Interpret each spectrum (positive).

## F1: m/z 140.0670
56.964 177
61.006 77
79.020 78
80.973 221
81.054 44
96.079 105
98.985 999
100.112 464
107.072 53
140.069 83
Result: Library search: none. Formula: undetermined. Precursor loses CO2 to 96.079. tR 21.2 min.

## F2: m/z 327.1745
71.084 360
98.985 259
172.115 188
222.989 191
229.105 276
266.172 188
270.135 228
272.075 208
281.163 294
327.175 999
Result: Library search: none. Formula: undetermined. tR 22.1 min.

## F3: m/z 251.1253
57.070 999 C4H9+
58.072 108
69.070 80 C5H9+
81.070 197 C6H9+
97.065 126 C6H9O+
107.085 88 C8H11+
149.060 95 C9H9O2+
159.115 166
177.129 118
195.066 114
Result: Ion formula C14H19O4+; adduct and structure open. A better scan would help confirm this. Estimated probability 0.96. tR 23.0 min.
Chance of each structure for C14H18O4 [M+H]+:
- C=CC1(C)COC(=O)C12OC(C(C)CC)=CC2=O, p=0.12
- other, p=0.88

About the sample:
Organism: Streptomyces sp.
Study design: An endophytic Streptomyces strain from Citrus was cultured in two media and analysed by LC-MS for molecular networking. Culture broth (Meio) and mycelium (Micelio) extracts, some with XAD resin, were compared.
Material: mycelium
Medium: GYM
Strain: CBMAI 2043
Dataset: Endophytic Streptomyces sp. CBMAI 2043
Accession: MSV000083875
